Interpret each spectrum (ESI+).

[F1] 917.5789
71.029	341,
303.308	576,
303.345	687,
465.230	2507 [C29H29N4O2+],
479.241	1620,
480.251	495 [C27H34N3O5+],
491.208	1063 [C29H31O7+],
493.253	487,
501.229	651,
503.244	5659 [C31H35O6+],
519.232	609,
521.259	1758 [C34H35NO4+•],
537.248	1323 [C29H35N3O7+•],
547.232	1281 [C30H33N3O7+•],
551.266	10000 [C33H35N4O4+],
552.274	3557 [C33H36N4O4+•],
563.229	469,
565.246	3904 [C33H33N4O5+],
579.261	4065 [C34H35N4O5+],
580.263	453,
606.247	514,
607.255	1517,
639.281	3550,
799.554	407,
830.564	652,
857.560	373,
885.545	750,
917.570	742
Ion formula probably C56H77N4O7+. Retention time: 798 s.
Candidates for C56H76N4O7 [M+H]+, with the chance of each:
27% C=Cc1c(C)c2cc3nc(c4c5nc(cc6[nH]c(cc1[nH]2)c(C)c6CC)C(C)=C5C(=O)OC4(OC)C(=O)OC)C(CCC(=O)OCC=C(C)CCCC(C)CCCC(C)CCCC(C)C)C3C
4% C=Cc1c2[nH]c(c1C)C=C1N=C(C(=C(O)C(=O)OC)C3=NC(=CC4=NC(=C2)C(C)=C4CC)C(C)=C3C(=O)OC)C(CCC(=O)OCC=C(C)CCCC(C)CCCC(C)CCCC(C)C)C1C
69% other

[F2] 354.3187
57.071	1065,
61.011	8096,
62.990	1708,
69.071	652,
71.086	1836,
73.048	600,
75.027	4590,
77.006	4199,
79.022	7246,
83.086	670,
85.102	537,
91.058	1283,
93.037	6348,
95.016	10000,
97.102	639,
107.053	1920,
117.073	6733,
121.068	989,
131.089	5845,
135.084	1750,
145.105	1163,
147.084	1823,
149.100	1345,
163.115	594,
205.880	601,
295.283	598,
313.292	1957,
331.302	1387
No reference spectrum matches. Formula: undetermined. Small ions: 97.102 C7H13+, 83.086 C6H11+. Retention time: 821 s.

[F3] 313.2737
55.055	848 [C4H7+],
57.034	3540 [C3H5O+],
57.071	10000 [C4H9+],
67.055	1309 [C5H7+],
69.071	1851 [C5H9+],
71.086	7910 [C5H11+],
81.070	2463 [C6H9+],
83.086	2047 [C6H11+],
85.102	4998 [C6H13+],
89.060	607,
95.086	3806 [C7H11+],
97.102	1327 [C7H13+],
99.117	290,
103.076	565 [C5H11O2+],
109.102	1978 [C8H13+],
111.117	289,
117.091	203,
123.117	824 [C9H15+],
137.133	287,
239.237	423 [C16H31O+ (C3H6O2 lost)],
257.248	963 [C16H33O2+ (C3H4O lost)],
313.274	6240 [C19H37O3+ precursor]
Likely the lipid MG 16:0 (C19H38O4, [M+H-H2O]+). Retention time: 769 s.

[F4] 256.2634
57.071	934 [C4H9+],
57.073	186,
69.070	221 [C5H9+],
71.049	182 [C4H7O+],
71.086	392 [C5H11+],
74.061	491 [C3H8NO+],
85.102	191 [C6H13+],
86.016	173,
88.076	1510 [C4H10NO+],
93.101	169,
102.092	1110 [C5H12NO+],
116.108	239 [C6H14NO+],
256.263	10000 [C16H34NO+ precursor]
Likely Palmitamide, CCCCCCCCCCCCCCCC(N)=O or a close isomer (C16H33NO, [M+H]+). Retention time: 748 s.
Candidates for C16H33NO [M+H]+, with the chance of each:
86% Palmitamide, CCCCCCCCCCCCCCCC(N)=O
14% other

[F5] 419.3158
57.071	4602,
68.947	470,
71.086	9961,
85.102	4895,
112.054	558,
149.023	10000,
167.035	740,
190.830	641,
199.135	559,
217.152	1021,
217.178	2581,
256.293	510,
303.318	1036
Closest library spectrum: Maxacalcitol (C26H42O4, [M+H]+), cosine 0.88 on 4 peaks; too weak to name it. Candidate ion formulas, none certain: C26H43O4+ (50% of fragment height). Top candidate: [M+H]+ of C26H42O4. Assuming C26H43O4+: fragments: 167.035 C8H7O4+, 149.023 C8H5O3+, 85.102 C6H13+, 71.086 C5H11+, 57.071 C4H9+. Retention time: 726 s.

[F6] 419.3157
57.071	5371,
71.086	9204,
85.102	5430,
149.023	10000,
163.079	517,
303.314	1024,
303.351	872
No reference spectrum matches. Candidate ion formulas, none certain: C26H43O4+ (63% of fragment height). Top candidate: [M+H]+ of C26H42O4. Assuming C26H43O4+: fragment formulas: 149.023 C8H5O3+, 85.102 C6H13+, 71.086 C5H11+, 57.071 C4H9+. Retention time: 832 s.

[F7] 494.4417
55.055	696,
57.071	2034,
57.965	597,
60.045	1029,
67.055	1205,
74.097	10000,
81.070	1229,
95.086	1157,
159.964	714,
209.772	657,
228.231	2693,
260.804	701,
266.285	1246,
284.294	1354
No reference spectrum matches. Formula: undetermined. Small ions: 95.086 C7H11+, 81.070 C6H9+, 74.097 C4H12N+, 67.055 C5H7+. Retention time: 740 s.

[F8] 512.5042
54.943	415,
55.055	976 [C4H7+],
56.050	374,
57.071	1624 [C4H9+],
60.045	6045 [C2H6NO+],
67.055	2520 [C5H7+],
69.071	1991 [C5H9+],
70.066	1708 [C4H8N+],
71.086	1118 [C5H11+],
81.070	3115 [C6H9+],
83.086	1621 [C6H11+],
85.102	938 [C6H13+],
88.076	465 [C4H10NO+],
95.086	3333 [C7H11+],
96.962	272,
97.102	1083 [C7H13+],
109.102	2122 [C8H13+],
111.118	534 [C8H15+],
123.117	665 [C9H15+],
228.232	7280 [C14H30NO+],
254.285	1539 [C17H36N+],
266.284	6211 [C18H36N+],
284.295	8511 [C18H38NO+],
302.306	768 [C18H40NO2+],
303.320	908,
303.357	288,
476.482	974,
494.493	10000
A weak lead: Cer 32:0;O2, C32H65NO3, [M+H]+. Retention time: 754 s.

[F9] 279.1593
57.071	2520 [C4H9+],
67.055	310,
81.070	467 [C6H9+],
95.086	497 [C7H11+],
109.102	270,
149.024	10000 [C8H5O3+],
167.034	222,
201.046	359,
219.057	411
Likely Dibutyl phthalate, CCCCOC(=O)c1ccccc1C(=O)OCCCC or a close isomer (C16H22O4, [M+H]+). Class: Benzene and substituted derivatives. Retention time: 714 s.
Candidates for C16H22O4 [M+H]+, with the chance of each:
81% Dibutyl phthalate, CCCCOC(=O)c1ccccc1C(=O)OCCCC
6% Diisobutyl phthalate, CC(C)COC(=O)c1ccccc1C(=O)OCC(C)C
13% other

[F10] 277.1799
57.071	1973 [C4H9+],
73.900	275,
119.086	424 [C9H11+],
152.976	286,
164.851	293,
179.107	1592 [C11H15O2+ (C6H10O lost)],
209.048	1727,
220.209	702,
220.234	516,
235.169	10000 [C15H23O2+ (C2H2O lost)],
277.180	5137 [C17H25O3+ precursor]
[M+H]+ of C17H24O3; a weak lead is (2,6-ditert-butyl-4-formylphenyl) acetate, CC(=O)Oc1c(C(C)(C)C)cc(C=O)cc1C(C)(C)C or something close to it. Retention time: 708 s.
Candidates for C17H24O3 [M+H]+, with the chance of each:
21% (2,6-ditert-butyl-4-formylphenyl) acetate, CC(=O)Oc1c(C(C)(C)C)cc(C=O)cc1C(C)(C)C
5% (2,4-ditert-butyl-6-formylphenyl) acetate, CC(=O)Oc1c(C=O)cc(C(C)(C)C)cc1C(C)(C)C
3% (3,6-ditert-butyl-2-formylphenyl) acetate, CC(=O)Oc1c(C(C)(C)C)ccc(C(C)(C)C)c1C=O
3% CC(=O)OC=C1C=C(C(C)(C)C)C(=O)C(C(C)(C)C)=C1
68% other

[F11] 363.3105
57.071	3875 [C4H9+],
71.086	3335 [C5H11+],
85.102	2142 [C6H13+],
89.060	10000,
90.977	518,
133.086	1820,
160.823	546,
224.268	868
Likely 3,6,9,12-Tetraoxatetracosan-1-ol, CCCCCCCCCCCCOCCOCCOCCOCCO or a close isomer (C20H42O5, [M+H]+). Class: Organooxygen compounds. Retention time: 731 s.
Candidates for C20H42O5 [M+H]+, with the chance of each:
74% 3,6,9,12-Tetraoxatetracosan-1-ol, CCCCCCCCCCCCOCCOCCOCCOCCO
26% other

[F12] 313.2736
55.055	955 [C4H7+],
57.034	3464 [C3H5O+],
57.071	10000 [C4H9+],
67.055	1512 [C5H7+],
69.071	1703 [C5H9+],
71.086	8042 [C5H11+],
81.070	2401 [C6H9+],
83.086	2197 [C6H11+],
85.102	4810 [C6H13+],
89.060	651,
95.086	3877 [C7H11+],
97.102	1146 [C7H13+],
99.117	269,
103.076	647 [C5H11O2+],
109.101	1777 [C8H13+],
111.117	327,
123.117	634 [C9H15+],
137.133	418 [C10H17+],
216.859	495,
239.237	386,
257.248	887 [C16H33O2+ (C3H4O lost)],
313.274	6050 [C19H37O3+ precursor]
Likely the lipid MG 16:0 (C19H38O4, [M+H-H2O]+). Retention time: 801 s.

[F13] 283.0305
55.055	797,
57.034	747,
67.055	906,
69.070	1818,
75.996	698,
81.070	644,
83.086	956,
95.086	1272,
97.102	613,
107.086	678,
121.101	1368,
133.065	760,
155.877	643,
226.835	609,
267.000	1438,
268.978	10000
Likely inorganic or metal-containing ion. A better scan would help confirm this. Retention time: 799 s.

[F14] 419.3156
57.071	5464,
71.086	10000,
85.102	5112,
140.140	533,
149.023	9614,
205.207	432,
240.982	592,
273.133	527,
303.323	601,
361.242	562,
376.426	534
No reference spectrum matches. Formula: undetermined. Small ions: 149.023 C8H5O3+, 85.102 C6H13+, 71.086 C5H11+. Often a marker: 149.023 (phthalate); isomers are possible. Retention time: 793 s.

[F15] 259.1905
50.921	365,
55.055	1589 [C4H7+],
57.071	3726 [C4H9+],
71.086	3462 [C5H11+],
83.050	1248 [C5H7O+],
101.060	10000 [C5H9O2+],
111.044	7251 [C6H7O2+],
129.055	9658 [C6H9O3+],
147.065	5039 [C6H11O4+],
219.942	767,
219.966	942
Likely Mono(2-ethylhexyl) adipate, CCCCC(CC)COC(=O)CCCCC(=O)O or a close isomer (C14H26O4, [M+H]+). Retention time: 816 s.
Candidates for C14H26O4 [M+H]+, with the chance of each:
40% Mono(2-ethylhexyl) adipate, CCCCC(CC)COC(=O)CCCCC(=O)O
4% Diisobutyl adipate, CC(C)COC(=O)CCCCC(=O)OCC(C)C
56% other

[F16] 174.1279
57.071	230 [C4H9+],
106.065	198 [C7H8N+ (C5H8 lost)],
118.066	1001 [C8H8N+ (C4H8 lost)],
132.081	2690 [C9H10N+ (C3H6 lost)],
144.080	236 [C10H10N+ (C2H6 lost)],
145.089	448 [C10H11N+•],
146.097	971 [C10H12N+ (C2H4 lost)],
158.096	286 [C11H12N+ (CH4 lost)],
159.104	800 [C11H13N+•],
169.035	431,
174.128	10000 [C12H16N+ precursor]
[M+H]+ of C12H15N, probably 2,2,4-Trimethyl-1,2-dihydroquinoline, CC1=CC(C)(C)Nc2ccccc21. Class: Quinolines and derivatives. Retention time: 717 s.
Candidates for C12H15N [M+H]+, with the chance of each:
86% 2,2,4-Trimethyl-1,2-dihydroquinoline, CC1=CC(C)(C)Nc2ccccc21
14% other

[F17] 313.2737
55.055	1042 [C4H7+],
57.034	3542 [C3H5O+],
57.071	10000 [C4H9+],
67.055	1469 [C5H7+],
69.070	2771 [C5H9+],
71.086	7637 [C5H11+],
81.070	2507 [C6H9+],
83.086	2281 [C6H11+],
85.102	4409 [C6H13+],
89.060	716,
95.086	3997 [C7H11+],
97.101	1068 [C7H13+],
109.101	1935 [C8H13+],
115.075	862 [C6H11O2+],
147.117	3640 [C11H15+],
157.102	685,
169.101	2510,
171.117	972,
173.133	1074,
183.117	980,
185.132	810,
187.148	644,
197.132	829,
211.148	3577,
225.164	2698,
257.248	812 [C16H33O2+ (C3H4O lost)],
267.211	3853,
313.273	5200 [C19H37O3+ precursor]
Likely the lipid MG 16:0 (C19H38O4, [M+H-H2O]+). Retention time: 730 s.

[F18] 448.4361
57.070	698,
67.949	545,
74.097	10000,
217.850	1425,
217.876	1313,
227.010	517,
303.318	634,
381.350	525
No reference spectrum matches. Formula: undetermined. Small ions: 74.097 C4H12N+, 57.070 C4H9+. Retention time: 807 s.

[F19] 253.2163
55.055	1443 [C4H7+],
57.071	5425 [C4H9+],
67.055	2031 [C5H7+],
69.071	3435 [C5H9+],
71.050	5273 [C4H7O+],
71.086	1930 [C5H11+],
81.070	5132 [C6H9+],
83.086	3125 [C6H11+],
85.102	1202 [C6H13+],
95.086	6577 [C7H11+],
97.102	1134 [C7H13+],
107.086	751 [C8H11+],
109.102	2532 [C8H13+],
113.937	781,
123.117	1086 [C9H15+],
141.055	1639,
150.044	695,
185.793	725,
197.118	1879,
225.221	10000,
227.815	731
Composition C16H29O2+; not identified further. Class: Fatty Acyls. Retention time: 719 s.

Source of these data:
Acquired on: Q Exactive HF
Sample: method: C18 reverse phase, positive ESI, Q Exactive HF; run type: blank
Study: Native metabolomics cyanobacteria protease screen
